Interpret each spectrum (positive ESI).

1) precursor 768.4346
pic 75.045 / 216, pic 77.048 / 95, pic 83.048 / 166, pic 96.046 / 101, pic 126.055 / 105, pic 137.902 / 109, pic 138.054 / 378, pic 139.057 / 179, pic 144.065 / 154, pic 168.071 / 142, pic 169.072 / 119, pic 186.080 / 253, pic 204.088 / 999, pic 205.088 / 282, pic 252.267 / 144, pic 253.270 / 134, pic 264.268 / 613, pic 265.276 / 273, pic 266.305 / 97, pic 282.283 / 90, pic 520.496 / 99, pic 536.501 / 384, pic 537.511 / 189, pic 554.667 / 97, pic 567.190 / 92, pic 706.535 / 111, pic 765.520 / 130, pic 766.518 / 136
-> Ion formula probably C36H66NO16+. A better scan would help confirm this. Retention time: 444 s.

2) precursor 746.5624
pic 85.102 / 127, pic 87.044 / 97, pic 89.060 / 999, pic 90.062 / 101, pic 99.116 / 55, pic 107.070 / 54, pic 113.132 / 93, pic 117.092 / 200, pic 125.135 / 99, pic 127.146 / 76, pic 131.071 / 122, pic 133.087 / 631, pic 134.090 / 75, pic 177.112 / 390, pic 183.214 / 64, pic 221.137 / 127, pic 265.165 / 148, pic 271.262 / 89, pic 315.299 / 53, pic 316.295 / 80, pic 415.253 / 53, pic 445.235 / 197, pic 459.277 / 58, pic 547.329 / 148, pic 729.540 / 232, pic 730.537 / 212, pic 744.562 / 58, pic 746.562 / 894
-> Ion formula probably C37H80NO13+. Confidence 0.75. Retention time: 374 s.
Assigned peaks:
m/z 746.562 C37H80NO13+ (precursor)
m/z 730.537 C36H76NO13+ loss of CH4
m/z 729.540 C37H77O13+ loss of NH3
m/z 265.165 C12H25O6+
m/z 177.112 C8H17O4+
m/z 133.087 C6H13O3+
m/z 131.071 C6H11O3+
m/z 117.092 C6H13O2+
m/z 89.060 C4H9O2+
m/z 87.044 C4H7O2+
m/z 85.102 C6H13+

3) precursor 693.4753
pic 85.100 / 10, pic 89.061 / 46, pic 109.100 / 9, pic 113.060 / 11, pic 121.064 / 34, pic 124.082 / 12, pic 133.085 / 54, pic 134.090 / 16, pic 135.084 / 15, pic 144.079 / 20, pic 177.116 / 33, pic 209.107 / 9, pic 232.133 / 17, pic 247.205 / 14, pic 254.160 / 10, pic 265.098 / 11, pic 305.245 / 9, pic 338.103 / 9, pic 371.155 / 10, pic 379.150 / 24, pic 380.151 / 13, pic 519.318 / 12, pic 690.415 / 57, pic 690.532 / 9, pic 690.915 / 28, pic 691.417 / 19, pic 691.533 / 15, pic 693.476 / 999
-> Low-mass fragments fit 113.060 C6H9O2+, 89.061 C4H9O2+. Possible markers: 89.061 (polyethylene glycol unit). Retention time: 345 s.

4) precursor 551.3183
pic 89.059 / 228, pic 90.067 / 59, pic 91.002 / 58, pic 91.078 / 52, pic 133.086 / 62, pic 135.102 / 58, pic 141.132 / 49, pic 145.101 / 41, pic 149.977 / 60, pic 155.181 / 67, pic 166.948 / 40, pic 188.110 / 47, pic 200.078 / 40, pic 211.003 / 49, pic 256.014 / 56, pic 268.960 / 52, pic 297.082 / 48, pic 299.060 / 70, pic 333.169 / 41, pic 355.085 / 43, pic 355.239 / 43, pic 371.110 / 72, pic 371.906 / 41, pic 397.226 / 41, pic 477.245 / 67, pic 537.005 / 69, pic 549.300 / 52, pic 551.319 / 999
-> Low-mass fragments fit 145.101 C11H13+, 135.102 C6H15O3+. Retention time: 434 s.

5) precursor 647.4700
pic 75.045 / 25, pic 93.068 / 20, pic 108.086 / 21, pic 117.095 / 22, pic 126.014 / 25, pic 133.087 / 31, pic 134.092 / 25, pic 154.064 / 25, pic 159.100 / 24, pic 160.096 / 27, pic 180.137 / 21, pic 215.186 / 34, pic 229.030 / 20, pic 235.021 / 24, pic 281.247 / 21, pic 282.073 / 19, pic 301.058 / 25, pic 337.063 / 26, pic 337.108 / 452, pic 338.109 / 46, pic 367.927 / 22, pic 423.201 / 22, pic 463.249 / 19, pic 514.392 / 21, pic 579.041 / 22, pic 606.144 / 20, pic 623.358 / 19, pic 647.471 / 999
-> Low-mass fragments fit 133.087 C6H13O3+, 75.045 C3H7O2+. Retention time: 393 s.

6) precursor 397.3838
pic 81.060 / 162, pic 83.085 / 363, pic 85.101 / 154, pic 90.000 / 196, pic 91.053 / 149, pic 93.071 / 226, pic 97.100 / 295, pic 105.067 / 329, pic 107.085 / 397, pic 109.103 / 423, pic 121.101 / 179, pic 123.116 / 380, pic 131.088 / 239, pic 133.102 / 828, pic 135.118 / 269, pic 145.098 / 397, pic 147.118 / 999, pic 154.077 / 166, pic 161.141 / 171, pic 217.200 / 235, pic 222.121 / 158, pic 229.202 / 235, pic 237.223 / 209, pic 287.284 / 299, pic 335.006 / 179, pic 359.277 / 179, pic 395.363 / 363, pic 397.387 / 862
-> The ion is C29H49+. Some main peaks are unassigned, so the spectrum may be mixed. Retention time: 399 s.

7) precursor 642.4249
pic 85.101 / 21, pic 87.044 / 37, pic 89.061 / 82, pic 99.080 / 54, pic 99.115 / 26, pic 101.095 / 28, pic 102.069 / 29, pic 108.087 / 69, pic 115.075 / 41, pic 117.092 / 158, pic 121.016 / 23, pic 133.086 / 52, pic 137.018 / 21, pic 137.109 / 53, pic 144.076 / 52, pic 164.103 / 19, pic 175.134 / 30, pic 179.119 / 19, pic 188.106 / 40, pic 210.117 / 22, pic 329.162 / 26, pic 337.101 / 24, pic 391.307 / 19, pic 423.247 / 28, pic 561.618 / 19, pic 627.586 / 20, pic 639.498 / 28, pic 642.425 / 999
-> Low-mass fragments fit 137.109 C8H13N2+, 117.092 C6H13O2+, 89.061 C4H9O2+, 87.044 C4H7O2+, 85.101 C6H13+. Possible markers: 89.061 (polyethylene glycol unit). Retention time: 471 s.

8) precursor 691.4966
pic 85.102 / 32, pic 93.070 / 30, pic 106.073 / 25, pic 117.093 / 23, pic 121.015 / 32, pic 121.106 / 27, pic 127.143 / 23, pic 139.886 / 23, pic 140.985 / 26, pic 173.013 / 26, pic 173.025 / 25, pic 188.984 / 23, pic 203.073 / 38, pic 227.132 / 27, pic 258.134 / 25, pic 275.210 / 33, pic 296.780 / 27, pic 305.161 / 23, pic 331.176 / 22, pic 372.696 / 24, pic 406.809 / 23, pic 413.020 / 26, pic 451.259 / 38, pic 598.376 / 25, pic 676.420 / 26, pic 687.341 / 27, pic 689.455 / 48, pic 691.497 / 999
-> Ion formula probably C42H68NaO6+. A better scan would help confirm this. Retention time: 393 s.

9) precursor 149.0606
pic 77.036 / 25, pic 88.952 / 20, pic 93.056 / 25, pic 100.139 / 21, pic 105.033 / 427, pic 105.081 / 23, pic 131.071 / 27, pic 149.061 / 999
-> Tentatively Cinnamic acid, O=C(O)C=Cc1ccccc1 (C9H8O2, [M+H]+). Confidence 0.61. Retention time: 318 s.
Chance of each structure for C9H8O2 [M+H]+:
0.61 Cinnamic acid, O=C(O)C=Cc1ccccc1
0.11 Vinyl benzoate, C=COC(=O)c1ccccc1
0.28 not listed
Assigned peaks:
m/z 149.061 C9H9O2+ (precursor)
m/z 105.033 C7H5O+ loss of C2H4O

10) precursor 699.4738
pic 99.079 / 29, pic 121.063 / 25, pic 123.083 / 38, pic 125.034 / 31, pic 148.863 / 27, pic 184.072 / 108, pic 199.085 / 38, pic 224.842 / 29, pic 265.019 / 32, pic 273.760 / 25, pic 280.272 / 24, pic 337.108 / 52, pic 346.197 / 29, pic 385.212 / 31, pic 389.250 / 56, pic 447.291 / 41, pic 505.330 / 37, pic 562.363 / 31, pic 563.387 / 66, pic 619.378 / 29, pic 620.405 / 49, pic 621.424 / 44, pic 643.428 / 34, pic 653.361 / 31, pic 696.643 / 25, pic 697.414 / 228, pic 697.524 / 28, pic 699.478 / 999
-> Mass differences fit C6H6 to 621.424. Low-mass fragments fit 125.034 C5H5N2O2+. Retention time: 471 s.

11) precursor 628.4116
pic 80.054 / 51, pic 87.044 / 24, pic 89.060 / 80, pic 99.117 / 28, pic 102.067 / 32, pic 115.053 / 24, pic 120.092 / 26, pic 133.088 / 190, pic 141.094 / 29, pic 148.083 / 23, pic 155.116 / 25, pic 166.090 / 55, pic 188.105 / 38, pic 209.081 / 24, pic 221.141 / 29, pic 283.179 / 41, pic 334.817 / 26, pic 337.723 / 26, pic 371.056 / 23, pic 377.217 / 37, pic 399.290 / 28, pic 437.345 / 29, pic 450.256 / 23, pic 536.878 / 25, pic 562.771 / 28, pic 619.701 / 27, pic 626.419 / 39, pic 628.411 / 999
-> Ion formula probably C30H62NO10S+. Retention time: 429 s.

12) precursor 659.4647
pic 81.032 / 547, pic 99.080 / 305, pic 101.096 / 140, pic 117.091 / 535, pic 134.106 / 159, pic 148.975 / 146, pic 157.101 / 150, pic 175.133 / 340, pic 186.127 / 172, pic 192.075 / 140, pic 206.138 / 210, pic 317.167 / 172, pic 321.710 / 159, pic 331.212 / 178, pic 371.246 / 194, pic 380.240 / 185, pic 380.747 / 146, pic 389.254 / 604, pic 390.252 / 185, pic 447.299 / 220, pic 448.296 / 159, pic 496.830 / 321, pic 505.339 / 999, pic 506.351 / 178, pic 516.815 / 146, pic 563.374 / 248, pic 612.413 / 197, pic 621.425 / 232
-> Unknown. Retention time: 458 s.

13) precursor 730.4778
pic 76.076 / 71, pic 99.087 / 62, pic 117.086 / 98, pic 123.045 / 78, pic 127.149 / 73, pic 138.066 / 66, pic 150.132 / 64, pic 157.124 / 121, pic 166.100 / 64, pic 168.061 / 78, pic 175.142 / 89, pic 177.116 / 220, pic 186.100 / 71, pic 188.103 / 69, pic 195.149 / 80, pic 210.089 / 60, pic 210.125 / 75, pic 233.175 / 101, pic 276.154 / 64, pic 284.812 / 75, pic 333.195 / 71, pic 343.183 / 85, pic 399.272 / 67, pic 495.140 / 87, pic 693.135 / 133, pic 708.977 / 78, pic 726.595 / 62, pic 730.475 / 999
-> Low-mass fragments fit 157.124 C9H17O2+, 138.066 C6H8N3O+, 127.149 C9H19+, 123.045 C7H7O2+, 76.076 C3H10NO+. Retention time: 466 s.

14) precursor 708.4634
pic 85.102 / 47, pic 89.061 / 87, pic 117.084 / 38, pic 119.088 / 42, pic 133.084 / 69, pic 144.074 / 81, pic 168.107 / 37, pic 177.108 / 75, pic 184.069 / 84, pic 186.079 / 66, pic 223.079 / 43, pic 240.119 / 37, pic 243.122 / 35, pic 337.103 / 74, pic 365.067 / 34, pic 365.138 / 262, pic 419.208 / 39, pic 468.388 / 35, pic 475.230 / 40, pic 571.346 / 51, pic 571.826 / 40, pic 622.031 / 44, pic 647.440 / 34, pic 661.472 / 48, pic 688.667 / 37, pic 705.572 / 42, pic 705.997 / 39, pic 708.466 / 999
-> Low-mass fragments fit 89.061 C4H9O2+, 85.102 C6H13+. Possible markers: 89.061 (polyethylene glycol unit). Retention time: 467 s.

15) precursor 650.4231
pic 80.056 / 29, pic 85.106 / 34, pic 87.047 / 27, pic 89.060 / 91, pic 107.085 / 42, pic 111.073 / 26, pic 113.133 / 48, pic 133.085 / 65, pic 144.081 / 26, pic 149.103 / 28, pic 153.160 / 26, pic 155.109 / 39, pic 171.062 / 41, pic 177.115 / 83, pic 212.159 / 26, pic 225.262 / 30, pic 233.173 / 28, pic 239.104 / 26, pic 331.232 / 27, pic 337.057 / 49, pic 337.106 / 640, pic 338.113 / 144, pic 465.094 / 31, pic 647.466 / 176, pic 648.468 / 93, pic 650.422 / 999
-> Low-mass fragments fit 113.133 C8H17+, 89.060 C4H9O2+. Retention time: 428 s.

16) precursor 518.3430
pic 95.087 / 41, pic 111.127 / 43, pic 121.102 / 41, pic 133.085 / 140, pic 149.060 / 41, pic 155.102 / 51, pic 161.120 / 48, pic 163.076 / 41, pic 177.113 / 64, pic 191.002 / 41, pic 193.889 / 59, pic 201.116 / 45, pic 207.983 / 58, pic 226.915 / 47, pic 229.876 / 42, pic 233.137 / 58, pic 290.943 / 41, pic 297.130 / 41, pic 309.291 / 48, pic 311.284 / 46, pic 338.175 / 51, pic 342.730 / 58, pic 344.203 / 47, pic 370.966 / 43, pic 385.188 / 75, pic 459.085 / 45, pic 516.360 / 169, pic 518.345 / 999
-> Low-mass fragments fit 121.102 C9H13+. Retention time: 439 s.

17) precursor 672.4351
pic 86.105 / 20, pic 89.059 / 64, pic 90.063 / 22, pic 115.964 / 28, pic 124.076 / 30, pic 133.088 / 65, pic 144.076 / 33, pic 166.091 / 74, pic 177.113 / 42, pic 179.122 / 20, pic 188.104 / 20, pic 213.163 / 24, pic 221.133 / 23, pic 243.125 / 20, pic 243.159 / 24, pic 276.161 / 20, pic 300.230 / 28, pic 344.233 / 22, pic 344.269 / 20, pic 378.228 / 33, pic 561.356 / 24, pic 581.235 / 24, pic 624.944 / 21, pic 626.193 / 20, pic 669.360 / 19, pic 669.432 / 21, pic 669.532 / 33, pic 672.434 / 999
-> Low-mass fragments fit 89.059 C4H9O2+. Possible markers: 89.059 (polyethylene glycol unit). Retention time: 428 s.

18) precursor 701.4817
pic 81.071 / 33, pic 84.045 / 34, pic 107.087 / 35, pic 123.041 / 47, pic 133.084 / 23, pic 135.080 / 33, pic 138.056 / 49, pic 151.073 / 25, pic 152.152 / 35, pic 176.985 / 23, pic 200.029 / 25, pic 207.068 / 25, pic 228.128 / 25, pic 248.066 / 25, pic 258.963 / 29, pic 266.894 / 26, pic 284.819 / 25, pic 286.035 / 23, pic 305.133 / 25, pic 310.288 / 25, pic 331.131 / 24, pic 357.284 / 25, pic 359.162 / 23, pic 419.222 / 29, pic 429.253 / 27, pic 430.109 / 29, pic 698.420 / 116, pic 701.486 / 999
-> Low-mass fragments fit 84.045 C4H6NO+, 81.071 C6H9+. Possible markers: 84.045 (glutamate or glutamine fragment). Retention time: 435 s.

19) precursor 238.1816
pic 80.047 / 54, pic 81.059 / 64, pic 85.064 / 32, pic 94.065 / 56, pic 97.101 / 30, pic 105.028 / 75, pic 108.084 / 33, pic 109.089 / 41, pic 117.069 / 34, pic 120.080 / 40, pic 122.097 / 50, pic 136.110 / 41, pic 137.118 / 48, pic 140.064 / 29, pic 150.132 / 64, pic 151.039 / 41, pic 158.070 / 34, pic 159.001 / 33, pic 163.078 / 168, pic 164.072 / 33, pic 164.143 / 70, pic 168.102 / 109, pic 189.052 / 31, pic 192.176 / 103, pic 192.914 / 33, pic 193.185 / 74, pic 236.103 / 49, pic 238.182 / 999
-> Ion formula probably C14H24NO2+. Retention time: 304 s.

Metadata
Organism or sample type: Homo sapiens
Mass spectrometer: maXis
Study design: Longitudinal fecal metabolomics of human infant stool samples collected at about months of age. The design is observational, with sample groups such as delivery mode (C-section or vaginal) and recent antibiotic use.
Extract: 90% EtOH
Material: stool
Treatment: antibiotic use within <1 week
Clinical group: vaginal birth
Dataset: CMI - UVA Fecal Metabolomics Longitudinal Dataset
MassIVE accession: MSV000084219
